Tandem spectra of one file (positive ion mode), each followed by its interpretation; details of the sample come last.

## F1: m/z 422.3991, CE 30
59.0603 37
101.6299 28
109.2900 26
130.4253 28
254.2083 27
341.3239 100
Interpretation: Composition C27H52NO2+; not identified further. A better scan would help confirm this. Much of the strong signal is not assigned to this ion. RT = 15.0 min

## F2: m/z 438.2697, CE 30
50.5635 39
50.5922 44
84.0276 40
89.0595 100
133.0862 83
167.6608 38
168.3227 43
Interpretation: Ion formula probably C20H40NO9+. This ion alone may not settle the call. Much of the strong signal is not assigned to this ion. The spectrum may be mixed. RT = 15.1 min

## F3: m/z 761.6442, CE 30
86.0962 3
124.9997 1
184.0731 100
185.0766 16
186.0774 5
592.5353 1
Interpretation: Lipid SM 38:1;O2 (C43H87N2O6P, [M+H]+); chains and positions are not fixed. The selected precursor is its M+2 isotope peak. RT = 15.0 min

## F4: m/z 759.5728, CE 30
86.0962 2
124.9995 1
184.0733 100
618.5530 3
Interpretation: Likely the lipid PC 34:2 (C42H80NO8P, [M+H]+). The selected precursor is its M+1 isotope peak. The spectrum may be mixed. RT = 15.0 min

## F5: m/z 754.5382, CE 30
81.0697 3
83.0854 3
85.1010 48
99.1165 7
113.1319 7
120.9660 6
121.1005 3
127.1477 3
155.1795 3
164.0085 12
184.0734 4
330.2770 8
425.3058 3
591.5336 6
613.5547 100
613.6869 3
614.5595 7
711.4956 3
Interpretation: A weak lead: PE 35:1, C40H78NO8P, [M+Na]+. This ion alone may not settle the call. The spectrum may be mixed. RT = 15.1 min.
Fragment ions: m/z 85.1010 C6H13+; m/z 99.1165 C7H15+; m/z 113.1319 C8H17+; m/z 164.0085 C2H8NNaO4P+; m/z 330.2770 C20H37NNaO+; m/z 591.5336 C38H71O4+ (C2H7NNaO4P lost)

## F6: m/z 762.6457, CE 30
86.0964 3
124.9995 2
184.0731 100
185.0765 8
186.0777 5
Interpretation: A weak lead: SM 37:1;O2, C42H85N2O6P, [M+NH4]+. A better scan would help confirm this. The spectrum may be mixed. RT = 15.1 min.
Fragment ions: m/z 184.0731 C5H15NO4P+

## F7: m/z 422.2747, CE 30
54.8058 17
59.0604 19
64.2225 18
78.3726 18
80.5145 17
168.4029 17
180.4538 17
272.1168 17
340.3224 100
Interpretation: Ion formula probably C20H40NO8+. This ion alone may not settle the call. Much of the strong signal is not assigned to this ion. The spectrum may be mixed. RT = 15.0 min

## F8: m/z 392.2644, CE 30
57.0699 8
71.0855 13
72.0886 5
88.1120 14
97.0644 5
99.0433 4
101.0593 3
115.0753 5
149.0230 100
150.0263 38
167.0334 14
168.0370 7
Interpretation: Ion formula probably C19H38NO7+. This ion alone may not settle the call. The spectrum may be mixed. RT = 15.0 min.
Fragment ions: m/z 57.0699 C4H9+; m/z 71.0855 C5H11+; m/z 88.1120 C5H14N+; m/z 97.0644 C6H9O+; m/z 99.0433 C5H7O2+; m/z 115.0753 C6H11O2+; m/z 149.0230 C8H5O3+; m/z 167.0334 C8H7O4+

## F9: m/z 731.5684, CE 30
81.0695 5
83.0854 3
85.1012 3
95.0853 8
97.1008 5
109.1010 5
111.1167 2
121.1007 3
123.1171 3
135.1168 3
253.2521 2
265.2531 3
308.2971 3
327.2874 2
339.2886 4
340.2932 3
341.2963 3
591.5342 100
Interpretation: Ion formula probably C40H80N2O7P+. This ion alone may not settle the call. RT = 15.0 min.
Fragment ions: m/z 81.0695 C6H9+; m/z 95.0853 C7H11+; m/z 97.1008 C7H13+; m/z 109.1010 C8H13+; m/z 591.5342 C38H71O4+ (C2H9N2O3P lost)

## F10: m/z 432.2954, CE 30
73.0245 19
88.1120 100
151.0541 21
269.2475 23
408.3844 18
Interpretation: Ion formula probably C22H42NO7+. The spectrum may be mixed. RT = 15.0 min.
Fragment ions: m/z 88.1120 C5H14N+; m/z 151.0541 C12H7+; m/z 269.2475 C17H33O2+ (C5H9NO5 lost)

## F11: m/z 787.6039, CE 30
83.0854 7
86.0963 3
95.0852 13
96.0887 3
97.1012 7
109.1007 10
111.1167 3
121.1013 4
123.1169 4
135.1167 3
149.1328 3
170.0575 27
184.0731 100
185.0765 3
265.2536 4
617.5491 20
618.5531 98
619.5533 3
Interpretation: Composition C44H85NO8P+; not identified further. The selected precursor is its M+1 isotope peak. RT = 15.1 min

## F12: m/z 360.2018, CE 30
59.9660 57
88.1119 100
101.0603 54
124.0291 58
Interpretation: Ion formula probably C17H30NO7+. This ion alone may not settle the call. The spectrum may be mixed. RT = 15.0 min.
Fragment ions: m/z 88.1119 C5H14N+; m/z 101.0603 C5H9O2+

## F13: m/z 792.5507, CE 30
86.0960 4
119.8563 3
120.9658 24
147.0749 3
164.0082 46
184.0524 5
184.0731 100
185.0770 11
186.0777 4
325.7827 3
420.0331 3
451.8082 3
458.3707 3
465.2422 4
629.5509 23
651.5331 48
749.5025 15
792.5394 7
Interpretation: Ion formula probably C43H80NNaO8P+. RT = 15.1 min.
Fragment ions: m/z 164.0082 C2H8NNaO4P+; m/z 629.5509 C41H73O4+ (C2H7NNaO4P lost)

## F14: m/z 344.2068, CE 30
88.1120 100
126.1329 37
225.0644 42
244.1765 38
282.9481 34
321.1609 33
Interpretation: Ion formula probably C17H30NO6+. This ion alone may not settle the call. Much of the strong signal is not assigned to this ion. The spectrum may be mixed. RT = 15.0 min

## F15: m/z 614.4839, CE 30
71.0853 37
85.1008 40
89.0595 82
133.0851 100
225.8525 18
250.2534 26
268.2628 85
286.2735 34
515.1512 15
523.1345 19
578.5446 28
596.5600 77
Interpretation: Ion formula probably C31H68NO10+. RT = 15.0 min.
Fragment ions: m/z 71.0853 C5H11+; m/z 85.1008 C6H13+; m/z 89.0595 C4H9O2+; m/z 133.0851 C6H13O3+; m/z 250.2534 C17H32N+; m/z 268.2628 C17H34NO+; m/z 286.2735 C17H36NO2+

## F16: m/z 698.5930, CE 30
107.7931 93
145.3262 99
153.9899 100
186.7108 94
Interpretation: Ion formula probably C41H80NO7+. A better scan would help confirm this. Much of the strong signal is not assigned to this ion. RT = 15.0 min

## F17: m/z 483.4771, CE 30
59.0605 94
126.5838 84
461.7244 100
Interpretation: Ion formula probably C31H63O3+. A better scan would help confirm this. Much of the strong signal is not assigned to this ion. The spectrum may be mixed. RT = 15.0 min

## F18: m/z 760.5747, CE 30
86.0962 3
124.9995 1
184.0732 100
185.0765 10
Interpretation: A weak lead: PC 34:2, C42H80NO8P, [M+H]+. The selected precursor is its M+2 isotope peak. The spectrum may be mixed. RT = 15.0 min

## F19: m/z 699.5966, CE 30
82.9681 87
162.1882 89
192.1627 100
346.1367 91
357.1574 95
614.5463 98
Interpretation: Ion formula probably C41H80NO7+. The selected precursor is its M+1 isotope peak. RT = 15.0 min

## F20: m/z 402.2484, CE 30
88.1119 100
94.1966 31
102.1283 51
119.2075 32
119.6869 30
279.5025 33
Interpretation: Ion formula probably C20H36NO7+. This ion alone may not settle the call. The spectrum may be mixed. RT = 15.0 min.
Fragment ions: m/z 88.1119 C5H14N+; m/z 102.1283 C6H16N+

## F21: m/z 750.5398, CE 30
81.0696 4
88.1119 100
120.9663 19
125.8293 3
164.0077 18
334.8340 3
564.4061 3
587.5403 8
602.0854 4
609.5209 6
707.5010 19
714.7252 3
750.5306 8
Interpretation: Likely the lipid PE O-36:3 (C41H78NO7P, [M+Na]+). RT = 15.0 min.
Fragment ions: m/z 81.0696 C6H9+; m/z 88.1119 C5H14N+; m/z 164.0077 C2H8NNaO4P+; m/z 587.5403 C39H71O3+ (C2H7NNaO4P lost); m/z 750.5306 C41H78NNaO7P+ (precursor)

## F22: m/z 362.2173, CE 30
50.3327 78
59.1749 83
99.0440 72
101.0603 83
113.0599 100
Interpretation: Ion formula probably C17H32NO7+. RT = 15.0 min.
Fragment ions: m/z 99.0440 C5H7O2+; m/z 101.0603 C5H9O2+; m/z 113.0599 C6H9O2+

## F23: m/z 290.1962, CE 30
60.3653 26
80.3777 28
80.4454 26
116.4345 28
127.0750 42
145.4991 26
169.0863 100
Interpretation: Ion formula probably C14H28NO5+. A better scan would help confirm this. Much of the strong signal is not assigned to this ion. The spectrum may be mixed. RT = 15.1 min

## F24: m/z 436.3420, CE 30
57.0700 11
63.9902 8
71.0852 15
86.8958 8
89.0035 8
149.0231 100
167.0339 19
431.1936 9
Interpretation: Likely formula C26H42O4 ([M+NH4]+, ion C26H46NO4+). RT = 15.1 min.
Ranked candidates for C26H42O4 [M+NH4]+: Dinonyl phthalate, CCCCCCCCCOC(=O)c1ccccc1C(=O)OCCCCCCCCC (11%); Octyl decyl phthalate, CCCCCCCCCCOC(=O)c1ccccc1C(=O)OCCCCCCCC (5%); 1-O-heptyl 2-O-undecyl benzene-1,2-dicarboxylate, CCCCCCCCCCCOC(=O)c1ccccc1C(=O)OCCCCCCC (4%); bis(2-ethylheptyl) benzene-1,2-dicarboxylate, CCCCCC(CC)COC(=O)c1ccccc1C(=O)OCC(CC)CCCCC (3%); none of these (77%)
Fragment ions: m/z 57.0700 C4H9+; m/z 71.0852 C5H11+; m/z 149.0231 C8H5O3+; m/z 167.0339 C8H7O4+

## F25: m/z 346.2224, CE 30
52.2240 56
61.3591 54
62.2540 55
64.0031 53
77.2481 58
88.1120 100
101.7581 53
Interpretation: Ion formula probably C17H32NO6+. A better scan would help confirm this. Much of the strong signal is not assigned to this ion. RT = 15.1 min

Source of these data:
Sample origin: Caenorhabditis elegans
Mass spectrometer: Thermo Orbitrap ID-X Tribrid
Study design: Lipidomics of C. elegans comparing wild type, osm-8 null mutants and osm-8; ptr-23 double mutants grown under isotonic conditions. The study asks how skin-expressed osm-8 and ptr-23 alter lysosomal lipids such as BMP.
Sample: genotype: osm-8(dr170) ptr-23(dr180) double mutant; material: whole worms (day 1 adults); time: day 1 adult; method: positive mode lipidomics, C18; medium: NGM plates with OP50, 51 mM NaCl
Study: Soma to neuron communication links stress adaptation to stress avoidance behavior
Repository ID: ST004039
